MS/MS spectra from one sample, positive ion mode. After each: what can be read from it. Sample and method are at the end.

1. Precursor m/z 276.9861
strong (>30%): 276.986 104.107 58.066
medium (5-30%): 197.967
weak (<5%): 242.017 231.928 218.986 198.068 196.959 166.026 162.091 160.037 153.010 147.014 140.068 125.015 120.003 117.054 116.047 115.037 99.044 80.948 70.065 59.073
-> Small ions: 58.066 C3H8N+. Elutes at 18 s.

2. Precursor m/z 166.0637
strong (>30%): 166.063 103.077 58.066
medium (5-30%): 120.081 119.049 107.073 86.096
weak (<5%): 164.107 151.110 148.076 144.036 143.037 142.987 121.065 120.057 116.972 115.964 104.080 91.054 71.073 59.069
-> Mass differences fit HPO3 to 86.096. Small ions: 86.096 C5H12N+, 58.066 C3H8N+. Elutes at 26 s.

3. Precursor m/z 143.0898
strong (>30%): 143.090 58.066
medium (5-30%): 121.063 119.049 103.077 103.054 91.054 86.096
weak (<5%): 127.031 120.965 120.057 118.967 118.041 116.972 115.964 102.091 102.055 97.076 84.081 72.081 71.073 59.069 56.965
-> No confident match or formula. Elutes at 28 s.

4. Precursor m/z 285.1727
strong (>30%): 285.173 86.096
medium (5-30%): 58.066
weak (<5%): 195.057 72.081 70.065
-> Small ions: 86.096 C5H12N+, 58.066 C3H8N+. Possible markers: 86.096 (leucine or isoleucine immonium). Elutes at 32 s.

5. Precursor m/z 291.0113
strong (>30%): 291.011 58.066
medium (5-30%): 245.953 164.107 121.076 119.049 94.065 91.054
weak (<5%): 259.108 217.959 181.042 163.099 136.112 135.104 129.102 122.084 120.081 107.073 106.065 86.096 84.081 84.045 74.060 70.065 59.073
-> Ranked ion formulas (unconfirmed): C11H13Cl2N2OS+ 0.23. Mass differences fit C2H7N to 245.953. Small ions: 58.066 C3H8N+. Elutes at 32 s.

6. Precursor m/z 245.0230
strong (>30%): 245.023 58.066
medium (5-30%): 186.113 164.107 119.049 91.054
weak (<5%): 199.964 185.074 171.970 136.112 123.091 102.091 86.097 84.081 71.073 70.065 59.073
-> Ranked ion formulas (unconfirmed): C8H9N2O5S+ 0.40. Small ions: 91.054 C7H7+. Elutes at 32 s.

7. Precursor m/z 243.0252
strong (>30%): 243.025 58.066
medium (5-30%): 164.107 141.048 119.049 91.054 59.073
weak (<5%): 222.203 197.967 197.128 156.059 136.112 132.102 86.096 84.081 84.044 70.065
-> Ranked ion formulas (unconfirmed): C9H11N2O2S2+ 0.84. Top candidate: [M+H]+ of C9H10N2O2S2. Under C9H11N2O2S2+: main product ions: 197.967 C7H4NO2S2+, 141.048 C6H9N2S+, 119.049 C8H7O+, 91.054 C7H7+, 58.066 C3H8N+. Elutes at 33 s.

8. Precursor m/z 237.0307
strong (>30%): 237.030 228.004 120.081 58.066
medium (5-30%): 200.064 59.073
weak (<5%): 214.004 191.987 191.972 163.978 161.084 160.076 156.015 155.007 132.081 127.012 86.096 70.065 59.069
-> Small ions: 58.066 C3H8N+. Elutes at 34 s.

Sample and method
Source given for the study: environmental samples
MS platform: Q Exactive
Study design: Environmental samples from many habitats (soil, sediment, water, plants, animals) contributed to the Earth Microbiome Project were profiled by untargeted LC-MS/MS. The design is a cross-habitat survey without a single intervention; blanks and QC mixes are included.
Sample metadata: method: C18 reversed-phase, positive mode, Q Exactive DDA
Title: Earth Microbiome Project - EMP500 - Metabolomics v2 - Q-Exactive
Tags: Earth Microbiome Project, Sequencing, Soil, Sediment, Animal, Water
